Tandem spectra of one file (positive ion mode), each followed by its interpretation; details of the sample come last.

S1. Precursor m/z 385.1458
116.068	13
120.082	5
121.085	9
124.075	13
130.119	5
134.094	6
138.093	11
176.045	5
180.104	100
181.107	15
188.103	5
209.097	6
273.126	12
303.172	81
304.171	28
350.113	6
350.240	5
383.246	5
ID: Fragments with one fitting formula: 138.093 C8H12NO+, 121.085 C5H13O3+. RT = 3.3 min

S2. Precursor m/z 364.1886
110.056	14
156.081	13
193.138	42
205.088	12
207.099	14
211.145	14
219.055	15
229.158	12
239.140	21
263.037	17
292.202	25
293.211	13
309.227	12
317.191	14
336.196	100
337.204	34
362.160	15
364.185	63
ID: Best ion formula, uncertain: C18H26N3O5+. This scan alone may not settle the call. RT = 3.6 min

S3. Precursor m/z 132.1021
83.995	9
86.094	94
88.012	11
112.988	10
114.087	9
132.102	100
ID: Composition C6H14NO2+; not identified further. RT = 3.2 min

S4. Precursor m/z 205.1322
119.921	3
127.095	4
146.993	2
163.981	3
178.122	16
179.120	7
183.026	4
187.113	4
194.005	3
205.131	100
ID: Best ion formula, uncertain: C10H18N2NaO+. This scan alone may not settle the call. RT = 3.5 min

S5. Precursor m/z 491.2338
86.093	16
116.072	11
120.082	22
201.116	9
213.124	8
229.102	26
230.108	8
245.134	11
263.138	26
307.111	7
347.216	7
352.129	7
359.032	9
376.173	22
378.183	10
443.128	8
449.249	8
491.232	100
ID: Best ion formula, uncertain: C24H35N4O5S+. This scan alone may not settle the call. (p = 0.81). RT = 3.4 min.
Possible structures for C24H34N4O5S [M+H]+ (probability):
- CSCCC(N)C(=O)N1CCCC1C(=O)NC(Cc1ccccc1)C(=O)N1CCCC1C(=O)O (in silico): 8%
- CSCCC(NC(=O)C1CCCN1)C(=O)NC(Cc1ccccc1)C(=O)N1CCCC1C(=O)O (in silico): 3%
- not listed: 89%
Annotated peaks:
- 491.232 = C24H35N4O5S+ (precursor)
- 352.129 = C16H22N3O4S+
- 347.216 = C20H31N2OS+
- 307.111 = C15H19N2O3S+
- 263.138 = C14H19N2O3+
- 213.124 = C10H17N2O3+
- 201.116 = C8H17N4S+
- 120.082 = C8H10N+
- 116.072 = C5H10NO2+

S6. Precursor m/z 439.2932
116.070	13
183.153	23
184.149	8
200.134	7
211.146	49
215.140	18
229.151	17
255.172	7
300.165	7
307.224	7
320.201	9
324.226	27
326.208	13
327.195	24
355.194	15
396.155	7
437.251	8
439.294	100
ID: Ion C22H39N4O5+, likely [M+H]+ of C22H38N4O5; structure open. Class: Polypeptides. This scan alone may not settle the call. (p = 0.92). RT = 3.4 min.
Possible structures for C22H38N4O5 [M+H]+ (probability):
- CCC(C)C(N)C(=O)N1CCCC1C(=O)NC(CC(C)C)C(=O)N1CCCC1C(=O)O (in silico): 4%
- CC(C)CC(N)C(=O)N1CCCC1C(=O)NC(CC(C)C)C(=O)N1CCCC1C(=O)O (in silico): 4%
- CCC(C)C(NC(=O)C1CCCN1C(=O)C(N)CC(C)C)C(=O)N1CCCC1C(=O)O (in silico): 3%
- not listed: 89%
Annotated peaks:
- 439.294 = C22H39N4O5+ (precursor)
- 355.194 = C16H27N4O5+ (loss of C6H12)
- 324.226 = C17H30N3O3+
- 255.172 = C13H23N2O3+
- 215.140 = C10H19N2O3+
- 116.070 = C5H10NO2+

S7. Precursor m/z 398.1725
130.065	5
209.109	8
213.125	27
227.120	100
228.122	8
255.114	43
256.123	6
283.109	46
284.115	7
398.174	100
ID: Ion C21H24N3O5+, likely [M+H]+ of C21H23N3O5; structure open. (p = 0.82). RT = 3.6 min.
Possible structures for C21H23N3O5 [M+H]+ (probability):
- O=C(Cc1c[nH]c2ccccc12)C(=O)N1CCCC1C(=O)N1CCCC1C(=O)O (in silico): 21%
- not listed: 79%
Annotated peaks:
- 398.174 = C21H24N3O5+ (precursor)
- 283.109 = C16H15N2O3+
- 227.120 = C14H15N2O+
- 209.109 = C14H13N2+
- 130.065 = C9H8N+

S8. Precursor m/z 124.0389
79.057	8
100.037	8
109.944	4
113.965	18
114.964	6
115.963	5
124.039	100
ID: Composition C6H6NO2+; not identified further. This scan alone may not settle the call. RT = 3.3 min

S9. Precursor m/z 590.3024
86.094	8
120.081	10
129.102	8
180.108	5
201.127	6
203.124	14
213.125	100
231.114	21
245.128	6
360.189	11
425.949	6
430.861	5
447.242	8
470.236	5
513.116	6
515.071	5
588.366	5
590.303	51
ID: Ion C29H44N5O6S+, likely [M+H]+ of C29H43N5O6S; structure open. Class: Polypeptides. This scan alone may not settle the call. (p = 0.90). RT = 3.6 min.
Possible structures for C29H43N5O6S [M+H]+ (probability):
- CSCCC(NC(=O)C(N)C(C)C)C(=O)NC(Cc1ccccc1)C(=O)N1CCCC1C(=O)N1CCCC1C(=O)O (in silico): 18%
- not listed: 82%
Annotated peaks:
- 590.303 = C29H44N5O6S+ (precursor)
- 245.128 = C14H17N2O2+
- 213.125 = C10H17N2O3+
- 201.127 = C14H17O+
- 129.102 = C6H13N2O+
- 120.081 = C8H10N+

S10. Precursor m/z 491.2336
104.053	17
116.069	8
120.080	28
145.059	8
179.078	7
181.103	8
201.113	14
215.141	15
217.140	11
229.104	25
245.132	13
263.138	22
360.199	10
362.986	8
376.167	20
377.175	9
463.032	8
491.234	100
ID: Best ion formula, uncertain: C24H35N4O5S+. (p = 0.58). RT = 3.4 min.
Annotated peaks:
- 491.234 = C24H35N4O5S+ (precursor)
- 377.175 = C21H29O4S+
- 263.138 = C14H19N2O3+
- 229.104 = C15H17S+
- 179.078 = C4H11N4O4+
- 145.059 = C5H9N2O3+
- 120.080 = C8H10N+
- 104.053 = C4H10NS+

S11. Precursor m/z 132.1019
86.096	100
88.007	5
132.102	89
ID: Tentatively Leucine, CC(C)CC(N)C(=O)O or a related isomer (C6H13NO2, [M+H]+). Class: Carboxylic acids and derivatives. This scan alone may not settle the call. (p = 0.56). RT = 3.3 min.
Possible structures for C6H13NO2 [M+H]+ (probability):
- Leucine, CC(C)CC(N)C(=O)O: 56%
- Isoleucine, CCC(C)C(N)C(=O)O: 8%
- not listed: 36%
Annotated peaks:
- 132.102 = C6H14NO2+ (precursor)
- 86.096 = C5H12N+ (loss of CH2O2)

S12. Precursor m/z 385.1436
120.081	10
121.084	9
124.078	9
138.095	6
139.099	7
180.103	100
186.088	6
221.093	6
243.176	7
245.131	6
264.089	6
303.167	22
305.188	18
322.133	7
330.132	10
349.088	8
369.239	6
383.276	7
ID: Mass differences fit SO3 to 305.188. Fragments with one fitting formula: 120.081 C8H10N+. RT = 3.4 min

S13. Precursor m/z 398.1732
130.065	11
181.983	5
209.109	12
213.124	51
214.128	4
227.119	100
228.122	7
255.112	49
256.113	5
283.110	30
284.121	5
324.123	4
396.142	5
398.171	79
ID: Ion C21H24N3O5+, likely [M+H]+ of C21H23N3O5; structure open. (p = 0.81). RT = 3.5 min.
Possible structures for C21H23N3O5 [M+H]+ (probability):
- O=C(Cc1c[nH]c2ccccc12)C(=O)N1CCCC1C(=O)N1CCCC1C(=O)O (in silico): 21%
- not listed: 79%
Annotated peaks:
- 398.171 = C21H24N3O5+ (precursor)
- 324.123 = C19H18NO4+ (loss of C2H6N2O)
- 284.121 = C12H18N3O5+
- 255.112 = C15H15N2O2+
- 227.119 = C14H15N2O+
- 213.124 = C10H17N2O3+
- 209.109 = C14H13N2+
- 130.065 = C9H8N+

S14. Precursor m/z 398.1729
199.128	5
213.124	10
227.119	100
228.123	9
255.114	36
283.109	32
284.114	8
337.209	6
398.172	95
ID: Ion C21H24N3O5+, likely [M+H]+ of C21H23N3O5; structure open. (p = 0.81). RT = 3.6 min.
Possible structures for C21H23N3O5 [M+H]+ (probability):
- O=C(Cc1c[nH]c2ccccc12)C(=O)N1CCCC1C(=O)N1CCCC1C(=O)O (in silico): 21%
- not listed: 79%
Annotated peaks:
- 398.172 = C21H24N3O5+ (precursor)
- 283.109 = C16H15N2O3+
- 255.114 = C15H15N2O2+
- 227.119 = C14H15N2O+
- 213.124 = C10H17N2O3+

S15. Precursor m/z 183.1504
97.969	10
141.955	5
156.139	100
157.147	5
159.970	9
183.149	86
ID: Ion C10H19N2O+, likely [M+H]+ of C10H18N2O; structure open. (p = 0.88). RT = 3.5 min.
Annotated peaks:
- 183.149 = C10H19N2O+ (precursor)
- 156.139 = C9H18NO+ (loss of HCN)

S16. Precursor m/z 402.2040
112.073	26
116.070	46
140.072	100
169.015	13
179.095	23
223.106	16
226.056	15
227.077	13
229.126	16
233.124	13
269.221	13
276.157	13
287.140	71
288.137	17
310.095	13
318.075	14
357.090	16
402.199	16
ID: Ion C21H28N3O5+, likely [M+H]+ of C21H27N3O5; structure open. This scan alone may not settle the call. (p = 0.77). RT = 3.4 min.
Annotated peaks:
- 402.199 = C21H28N3O5+ (precursor)
- 287.140 = C16H19N2O3+
- 223.106 = C11H15N2O3+
- 169.015 = C7H5O5+
- 140.072 = C7H10NO2+
- 116.070 = C5H10NO2+

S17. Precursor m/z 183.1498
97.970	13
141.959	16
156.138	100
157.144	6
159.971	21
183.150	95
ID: Ion C10H19N2O+, likely [M+H]+ of C10H18N2O; structure open. This scan alone may not settle the call. (p = 0.86). RT = 3.5 min.
Annotated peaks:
- 183.150 = C10H19N2O+ (precursor)
- 156.138 = C9H18NO+ (loss of HCN)

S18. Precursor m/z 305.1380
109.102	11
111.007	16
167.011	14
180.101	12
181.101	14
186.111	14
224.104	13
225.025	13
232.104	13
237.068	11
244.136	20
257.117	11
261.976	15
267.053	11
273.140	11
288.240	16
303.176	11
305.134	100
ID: Best ion formula, uncertain: C15H22NaO5+. This scan alone may not settle the call. RT = 3.3 min

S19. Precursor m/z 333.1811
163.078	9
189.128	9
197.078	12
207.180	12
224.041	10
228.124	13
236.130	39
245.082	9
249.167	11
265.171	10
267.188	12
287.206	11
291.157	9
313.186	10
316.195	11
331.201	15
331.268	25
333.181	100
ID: Best ion formula, uncertain: C16H26N2NaO4+. This scan alone may not settle the call. RT = 3.6 min

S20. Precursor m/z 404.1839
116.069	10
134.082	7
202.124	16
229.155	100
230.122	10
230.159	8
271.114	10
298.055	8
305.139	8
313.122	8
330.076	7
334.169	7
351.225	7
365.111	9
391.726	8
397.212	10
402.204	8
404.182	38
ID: Fragments with one fitting formula: 116.069 C5H10NO2+. Candidate ion formulas, none certain: C17H30N3O6S+ (65% of fragment height). RT = 3.6 min

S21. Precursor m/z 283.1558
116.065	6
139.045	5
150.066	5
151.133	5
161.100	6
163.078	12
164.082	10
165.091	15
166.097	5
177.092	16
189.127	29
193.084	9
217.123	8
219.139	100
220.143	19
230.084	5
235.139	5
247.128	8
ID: Composition C15H23O5+; not identified further. This scan alone may not settle the call. (p = 0.96). RT = 3.3 min.
Annotated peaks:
- 219.139 = C14H19O2+ (loss of CH2O2 + H2O)
- 217.123 = C14H17O2+ (loss of CH6O3)
- 193.084 = C11H13O3+ (loss of C4H10O2)
- 189.127 = C13H17O+ (loss of C2H6O4)
- 177.092 = C11H13O2+
- 165.091 = C10H13O2+

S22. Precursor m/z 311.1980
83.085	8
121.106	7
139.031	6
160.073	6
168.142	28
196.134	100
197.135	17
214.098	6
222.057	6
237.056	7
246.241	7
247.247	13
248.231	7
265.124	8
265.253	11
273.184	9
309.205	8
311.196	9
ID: Ion C16H27N2O4+, likely [M+H]+ of C16H26N2O4; structure open. This scan alone may not settle the call. (p = 0.82). RT = 3.6 min.
Annotated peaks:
- 311.196 = C16H27N2O4+ (precursor)
- 196.134 = C11H18NO2+
- 83.085 = C6H11+

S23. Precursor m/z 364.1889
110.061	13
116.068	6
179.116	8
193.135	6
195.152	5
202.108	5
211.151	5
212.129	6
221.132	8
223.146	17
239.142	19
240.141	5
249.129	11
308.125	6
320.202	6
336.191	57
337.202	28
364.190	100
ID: Best ion formula, uncertain: C18H26N3O5+. This scan alone may not settle the call. (p = 0.85). RT = 3.6 min.
Annotated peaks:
- 364.190 = C18H26N3O5+ (precursor)
- 336.191 = C17H26N3O4+ (loss of CO)
- 308.125 = C14H18N3O5+ (loss of C4H8)
- 239.142 = C17H19O+
- 221.132 = C17H17+
- 212.129 = C11H18NO3+
- 202.108 = C9H16NO4+
- 193.135 = C11H17N2O+
- 179.116 = C10H15N2O+
- 110.061 = C6H8NO+

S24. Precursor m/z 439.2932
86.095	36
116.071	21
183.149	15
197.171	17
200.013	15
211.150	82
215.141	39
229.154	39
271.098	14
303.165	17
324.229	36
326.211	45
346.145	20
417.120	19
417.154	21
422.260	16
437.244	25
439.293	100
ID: Ion C22H39N4O5+, likely [M+H]+ of C22H38N4O5; structure open. This scan alone may not settle the call. (p = 0.92). RT = 3.5 min.
Possible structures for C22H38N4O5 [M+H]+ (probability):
- CCC(C)C(N)C(=O)N1CCCC1C(=O)NC(CC(C)C)C(=O)N1CCCC1C(=O)O (in silico): 4%
- CC(C)CC(N)C(=O)N1CCCC1C(=O)NC(CC(C)C)C(=O)N1CCCC1C(=O)O (in silico): 4%
- CCC(C)C(NC(=O)C1CCCN1C(=O)C(N)CC(C)C)C(=O)N1CCCC1C(=O)O (in silico): 3%
- not listed: 89%
Annotated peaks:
- 439.293 = C22H39N4O5+ (precursor)
- 422.260 = C22H36N3O5+ (loss of NH3)
- 324.229 = C17H30N3O3+
- 303.165 = C12H23N4O5+
- 229.154 = C11H21N2O3+
- 215.141 = C10H19N2O3+
- 211.150 = C16H19+
- 183.149 = C10H19N2O+
- 116.071 = C5H10NO2+
- 86.095 = C5H12N+

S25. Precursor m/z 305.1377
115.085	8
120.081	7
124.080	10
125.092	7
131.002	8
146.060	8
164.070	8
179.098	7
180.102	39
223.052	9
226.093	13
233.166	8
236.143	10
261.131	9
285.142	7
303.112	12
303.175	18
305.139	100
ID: Fragments with one fitting formula: 120.081 C8H10N+. RT = 3.3 min

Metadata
Organism or sample type: Mus musculus
Acquired on: maXis
Preparation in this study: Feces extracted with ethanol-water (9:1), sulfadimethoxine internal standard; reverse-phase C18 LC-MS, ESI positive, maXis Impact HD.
Run details: method: reverse phase C18, ESI positive, maXis Impact HD; treatment: high-fat diet; health: obese no IgA; material: feces; extract: ethanol-water (9:1); strain: C57Bl/6; antibiotics: none; time: 11 months; genotype: Iga knockout
Study: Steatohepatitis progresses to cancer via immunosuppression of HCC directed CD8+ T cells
